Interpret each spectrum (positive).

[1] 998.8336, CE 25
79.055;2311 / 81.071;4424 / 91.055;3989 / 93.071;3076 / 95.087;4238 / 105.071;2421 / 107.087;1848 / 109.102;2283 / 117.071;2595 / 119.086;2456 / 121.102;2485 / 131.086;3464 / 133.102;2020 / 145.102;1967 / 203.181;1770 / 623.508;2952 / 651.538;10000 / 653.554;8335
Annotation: Small ions: 133.102 C10H13+, 131.086 C10H11+, 121.102 C9H13+, 119.086 C9H11+, 117.071 C9H9+, 109.102 C8H13+, 107.087 C8H11+, 105.071 C8H9+, 95.087 C7H11+, 93.071 C7H9+, 91.055 C7H7+, 81.071 C6H9+, 79.055 C6H7+. RT = 991 s

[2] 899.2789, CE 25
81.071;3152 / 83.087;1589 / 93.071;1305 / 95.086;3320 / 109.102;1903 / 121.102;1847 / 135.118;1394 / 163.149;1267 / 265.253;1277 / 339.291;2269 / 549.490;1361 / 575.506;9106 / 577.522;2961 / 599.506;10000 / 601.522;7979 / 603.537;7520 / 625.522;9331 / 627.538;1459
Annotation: Small ions: 163.149 C12H19+, 135.118 C10H15+, 121.102 C9H13+, 109.102 C8H13+, 95.086 C7H11+, 93.071 C7H9+, 83.087 C6H11+, 81.071 C6H9+. The spectrum may be mixed. RT = 996 s

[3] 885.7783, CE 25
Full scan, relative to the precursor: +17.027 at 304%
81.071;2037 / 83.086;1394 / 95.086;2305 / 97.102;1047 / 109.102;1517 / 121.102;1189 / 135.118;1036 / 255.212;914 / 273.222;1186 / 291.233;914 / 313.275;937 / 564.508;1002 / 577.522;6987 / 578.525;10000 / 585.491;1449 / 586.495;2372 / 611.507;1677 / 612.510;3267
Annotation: Ion formula C56H102NO6+; adduct and structure open. What was isolated is the M+1 isotope of that ion. Confidence 0.97. RT = 997 s

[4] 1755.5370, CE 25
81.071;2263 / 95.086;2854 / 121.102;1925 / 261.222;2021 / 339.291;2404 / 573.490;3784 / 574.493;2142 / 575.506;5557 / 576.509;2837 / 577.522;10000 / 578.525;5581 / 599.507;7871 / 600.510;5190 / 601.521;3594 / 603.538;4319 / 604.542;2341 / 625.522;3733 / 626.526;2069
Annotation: Ion formula C112H204NO12+; adduct and structure open. This ion alone may not settle the call. Some main peaks are unassigned, so the spectrum may be mixed. RT = 998 s

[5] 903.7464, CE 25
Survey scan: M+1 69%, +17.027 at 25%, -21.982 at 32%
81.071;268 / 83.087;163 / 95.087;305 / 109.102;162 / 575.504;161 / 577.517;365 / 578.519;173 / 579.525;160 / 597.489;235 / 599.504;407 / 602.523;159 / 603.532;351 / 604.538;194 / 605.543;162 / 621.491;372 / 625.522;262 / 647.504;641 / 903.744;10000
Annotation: Best ion formula, uncertain: C57H100NaO6+. Confidence 0.56. RT = 999 s.
Fragment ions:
903.744 precursor
647.504 C41H68NaO4+
599.504 C37H68NaO4+
597.489 C37H66NaO4+
575.504 C35H68NaO4+
109.102 C8H13+
95.087 C7H11+
83.087 C6H11+
81.071 C6H9+

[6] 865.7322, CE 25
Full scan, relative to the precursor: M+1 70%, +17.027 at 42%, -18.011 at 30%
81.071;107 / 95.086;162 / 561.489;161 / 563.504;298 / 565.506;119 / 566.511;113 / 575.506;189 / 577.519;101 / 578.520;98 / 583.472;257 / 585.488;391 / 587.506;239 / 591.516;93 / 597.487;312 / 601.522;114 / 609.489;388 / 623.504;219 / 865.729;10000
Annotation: Ion formula C54H98NaO6+; adduct and structure open. Class: Glycerolipids. Confidence 0.97. RT = 1000 s.
Fragment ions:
865.729 precursor
623.504 C39H68NaO4+
609.489 C38H66NaO4+
591.516 C39H68NaO2+
575.506 C35H68NaO4+
566.511 C39H66O2+•
563.504 C34H68NaO4+
561.489 C34H66NaO4+
95.086 C7H11+
81.071 C6H9+

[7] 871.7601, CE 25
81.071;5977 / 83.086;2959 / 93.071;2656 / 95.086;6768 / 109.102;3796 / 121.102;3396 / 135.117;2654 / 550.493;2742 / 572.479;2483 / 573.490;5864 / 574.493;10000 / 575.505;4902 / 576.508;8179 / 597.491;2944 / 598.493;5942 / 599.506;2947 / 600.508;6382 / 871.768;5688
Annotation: Ion formula C55H100NO6+; adduct and structure open. Class: Glycerolipids. What was isolated is the M+1 isotope of that ion. Confidence 0.96. RT = 1000 s

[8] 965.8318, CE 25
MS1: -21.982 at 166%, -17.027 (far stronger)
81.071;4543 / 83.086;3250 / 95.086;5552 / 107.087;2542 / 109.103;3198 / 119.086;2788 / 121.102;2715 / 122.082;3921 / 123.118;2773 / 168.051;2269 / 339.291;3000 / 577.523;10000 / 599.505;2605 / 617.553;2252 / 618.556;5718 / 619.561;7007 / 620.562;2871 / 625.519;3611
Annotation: Small ions: 123.118 C9H15+, 122.082 C4H12NO3+, 121.102 C9H13+, 119.086 C9H11+, 109.103 C8H13+, 107.087 C8H11+, 95.086 C7H11+, 83.086 C6H11+, 81.071 C6H9+. RT = 1001 s

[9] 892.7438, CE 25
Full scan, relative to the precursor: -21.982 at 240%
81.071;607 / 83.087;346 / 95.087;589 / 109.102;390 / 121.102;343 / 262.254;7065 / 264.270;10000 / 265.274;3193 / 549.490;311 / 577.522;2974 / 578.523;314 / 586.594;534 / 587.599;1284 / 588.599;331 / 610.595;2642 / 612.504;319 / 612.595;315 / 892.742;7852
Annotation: Ion formula C55H99NNaO6+; adduct and structure open. This ion alone may not settle the call. RT = 1001 s

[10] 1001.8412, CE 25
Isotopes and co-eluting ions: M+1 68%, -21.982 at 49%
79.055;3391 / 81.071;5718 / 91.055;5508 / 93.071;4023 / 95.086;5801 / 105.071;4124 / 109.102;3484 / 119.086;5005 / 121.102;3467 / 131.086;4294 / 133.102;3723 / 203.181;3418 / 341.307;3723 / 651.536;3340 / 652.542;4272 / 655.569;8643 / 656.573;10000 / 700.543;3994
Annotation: Ion formula C65H110NO6+; adduct and structure open. Class: Glycerolipids. What was isolated is the M+1 isotope of that ion. Confidence 0.97. RT = 1003 s

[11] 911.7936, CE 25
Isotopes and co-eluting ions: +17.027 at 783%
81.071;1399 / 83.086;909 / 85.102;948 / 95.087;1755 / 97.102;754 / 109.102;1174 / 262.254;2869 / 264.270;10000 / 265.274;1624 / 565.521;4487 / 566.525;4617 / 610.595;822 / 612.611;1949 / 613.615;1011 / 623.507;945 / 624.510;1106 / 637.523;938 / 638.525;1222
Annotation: Ion formula C58H104NO6+; adduct and structure open. Class: Glycerolipids. What was isolated is the M+1 isotope of that ion. Confidence 0.95. RT = 1004 s

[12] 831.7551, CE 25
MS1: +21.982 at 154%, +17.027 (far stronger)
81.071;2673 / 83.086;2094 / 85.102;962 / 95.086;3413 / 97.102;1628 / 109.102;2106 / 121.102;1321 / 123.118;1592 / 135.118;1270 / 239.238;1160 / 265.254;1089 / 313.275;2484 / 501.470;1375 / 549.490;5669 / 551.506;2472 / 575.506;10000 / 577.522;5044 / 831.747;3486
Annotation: Small ions: 135.118 C10H15+, 123.118 C9H15+, 121.102 C9H13+, 109.102 C8H13+, 97.102 C7H13+, 95.086 C7H11+, 85.102 C6H13+, 83.086 C6H11+, 81.071 C6H9+. RT = 1007 s

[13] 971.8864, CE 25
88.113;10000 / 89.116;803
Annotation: Best ion formula, uncertain: C62H116NO6+. What was isolated is the M+1 isotope of that ion. Confidence 0.89. RT = 1009 s

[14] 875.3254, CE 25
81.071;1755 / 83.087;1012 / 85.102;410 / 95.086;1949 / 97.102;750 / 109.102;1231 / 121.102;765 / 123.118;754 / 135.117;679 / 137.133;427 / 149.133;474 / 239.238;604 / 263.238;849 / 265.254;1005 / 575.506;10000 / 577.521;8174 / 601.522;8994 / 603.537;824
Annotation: Small ions: 135.117 C10H15+, 123.118 C9H15+, 121.102 C9H13+, 109.102 C8H13+, 97.102 C7H13+, 95.086 C7H11+, 83.087 C6H11+, 81.071 C6H9+. The spectrum may be mixed. RT = 1009 s

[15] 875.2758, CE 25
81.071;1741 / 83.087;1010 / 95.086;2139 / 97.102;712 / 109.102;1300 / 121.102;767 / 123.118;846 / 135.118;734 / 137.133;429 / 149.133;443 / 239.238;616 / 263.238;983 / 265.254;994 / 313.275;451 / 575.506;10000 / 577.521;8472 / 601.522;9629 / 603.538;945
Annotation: Small ions: 135.118 C10H15+, 123.118 C9H15+, 121.102 C9H13+, 109.102 C8H13+, 97.102 C7H13+, 95.086 C7H11+, 83.087 C6H11+, 81.071 C6H9+. The spectrum may be mixed. RT = 1009 s

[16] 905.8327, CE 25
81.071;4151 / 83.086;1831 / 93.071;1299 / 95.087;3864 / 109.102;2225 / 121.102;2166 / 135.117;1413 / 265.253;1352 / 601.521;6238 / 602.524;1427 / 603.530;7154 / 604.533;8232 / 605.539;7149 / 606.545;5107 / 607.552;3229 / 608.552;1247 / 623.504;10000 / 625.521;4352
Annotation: Best ion formula, uncertain: C56H109N2O6+. This ion alone may not settle the call. Confidence 0.88. The spectrum may be mixed. RT = 1010 s.
Fragment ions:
625.521 C36H69N2O6+
623.504 C36H67N2O6+
604.533 C38H70NO4+
603.530 C38H69NO4+•
601.521 C34H69N2O6+
135.117 C10H15+
121.102 C9H13+
109.102 C8H13+
95.087 C7H11+
93.071 C7H9+
83.086 C6H11+
81.071 C6H9+

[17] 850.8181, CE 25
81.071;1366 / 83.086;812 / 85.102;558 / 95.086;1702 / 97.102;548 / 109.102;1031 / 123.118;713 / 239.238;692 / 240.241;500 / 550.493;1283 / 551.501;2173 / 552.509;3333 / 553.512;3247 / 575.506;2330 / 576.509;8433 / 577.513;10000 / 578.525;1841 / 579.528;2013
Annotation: Small ions: 123.118 C9H15+, 109.102 C8H13+, 97.102 C7H13+, 95.086 C7H11+, 85.102 C6H13+, 83.086 C6H11+, 81.071 C6H9+. RT = 1010 s

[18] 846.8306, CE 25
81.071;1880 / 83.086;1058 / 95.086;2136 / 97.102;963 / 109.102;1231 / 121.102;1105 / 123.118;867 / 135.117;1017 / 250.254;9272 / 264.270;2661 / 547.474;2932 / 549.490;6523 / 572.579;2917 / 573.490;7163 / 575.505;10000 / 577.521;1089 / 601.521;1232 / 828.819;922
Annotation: Small ions: 135.117 C10H15+, 123.118 C9H15+, 121.102 C9H13+, 109.102 C8H13+, 97.102 C7H13+, 95.086 C7H11+, 83.086 C6H11+, 81.071 C6H9+. The spectrum may be mixed. RT = 1014 s

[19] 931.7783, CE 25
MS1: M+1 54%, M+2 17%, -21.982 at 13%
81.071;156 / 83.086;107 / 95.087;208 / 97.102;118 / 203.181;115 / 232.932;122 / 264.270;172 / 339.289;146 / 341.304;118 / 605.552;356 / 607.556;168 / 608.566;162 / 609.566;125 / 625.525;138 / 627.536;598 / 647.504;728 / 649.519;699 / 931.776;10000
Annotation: Ion formula C59H104NaO6+; adduct and structure open. Class: Glycerolipids. Confidence 0.99. RT = 1020 s.
Fragment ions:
931.776 precursor
627.536 C39H72NaO4+
625.525 C41H69O4+
609.566 C42H73O2+
605.552 C37H74NaO4+
339.289 C19H40NaO3+
203.181 C15H23+
97.102 C7H13+
95.087 C7H11+
83.086 C6H11+
81.071 C6H9+

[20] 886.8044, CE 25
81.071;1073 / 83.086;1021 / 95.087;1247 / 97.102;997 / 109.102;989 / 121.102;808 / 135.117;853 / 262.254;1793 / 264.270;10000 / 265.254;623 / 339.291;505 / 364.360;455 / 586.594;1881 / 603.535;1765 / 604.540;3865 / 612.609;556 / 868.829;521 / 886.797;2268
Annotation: Small ions: 121.102 C9H13+, 109.102 C8H13+, 97.102 C7H13+, 95.087 C7H11+, 83.086 C6H11+, 81.071 C6H9+. The spectrum may be mixed. RT = 1022 s

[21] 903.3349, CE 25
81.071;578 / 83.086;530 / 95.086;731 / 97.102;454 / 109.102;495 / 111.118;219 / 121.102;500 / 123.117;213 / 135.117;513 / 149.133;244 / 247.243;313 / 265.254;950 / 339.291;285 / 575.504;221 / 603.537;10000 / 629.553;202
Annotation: Small ions: 135.117 C10H15+, 95.086 C7H11+, 83.086 C6H11+, 81.071 C6H9+. RT = 1023 s

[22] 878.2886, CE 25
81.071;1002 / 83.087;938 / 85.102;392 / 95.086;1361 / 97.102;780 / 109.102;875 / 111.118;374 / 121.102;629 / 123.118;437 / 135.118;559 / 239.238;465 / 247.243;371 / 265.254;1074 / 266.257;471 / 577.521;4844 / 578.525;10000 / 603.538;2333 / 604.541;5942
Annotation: Small ions: 135.118 C10H15+, 121.102 C9H13+, 109.102 C8H13+, 97.102 C7H13+, 95.086 C7H11+, 83.087 C6H11+, 81.071 C6H9+. The spectrum may be mixed. RT = 1025 s

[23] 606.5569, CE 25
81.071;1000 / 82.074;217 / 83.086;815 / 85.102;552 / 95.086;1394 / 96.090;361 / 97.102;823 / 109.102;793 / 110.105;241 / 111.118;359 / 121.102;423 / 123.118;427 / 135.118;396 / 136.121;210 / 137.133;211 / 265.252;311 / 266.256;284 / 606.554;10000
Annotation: Best ion formula, uncertain: C39H73O4+. RT = 1028 s

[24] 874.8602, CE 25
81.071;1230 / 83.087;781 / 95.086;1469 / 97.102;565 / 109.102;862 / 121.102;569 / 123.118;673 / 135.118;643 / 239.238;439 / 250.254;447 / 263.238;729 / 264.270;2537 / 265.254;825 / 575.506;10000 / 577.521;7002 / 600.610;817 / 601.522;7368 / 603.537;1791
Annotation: Small ions: 135.118 C10H15+, 123.118 C9H15+, 121.102 C9H13+, 109.102 C8H13+, 97.102 C7H13+, 95.086 C7H11+, 83.087 C6H11+, 81.071 C6H9+. The spectrum may be mixed. RT = 1030 s

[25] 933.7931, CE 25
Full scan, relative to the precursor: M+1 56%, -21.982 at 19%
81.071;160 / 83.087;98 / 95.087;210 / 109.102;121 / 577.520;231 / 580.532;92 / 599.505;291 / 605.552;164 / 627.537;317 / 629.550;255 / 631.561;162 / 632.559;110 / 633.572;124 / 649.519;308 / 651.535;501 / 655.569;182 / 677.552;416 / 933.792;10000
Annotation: Best ion formula, uncertain: C59H106NaO6+. RT = 1031 s.
Fragment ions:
933.792 precursor
677.552 C43H74NaO4+
651.535 C41H72NaO4+
627.537 C39H72NaO4+
605.552 C37H74NaO4+
599.505 C37H68NaO4+
577.520 C35H70NaO4+
109.102 C8H13+
95.087 C7H11+
83.087 C6H11+
81.071 C6H9+

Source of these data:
MS platform: Thermo Q Exactive Plus Orbitrap
Sample: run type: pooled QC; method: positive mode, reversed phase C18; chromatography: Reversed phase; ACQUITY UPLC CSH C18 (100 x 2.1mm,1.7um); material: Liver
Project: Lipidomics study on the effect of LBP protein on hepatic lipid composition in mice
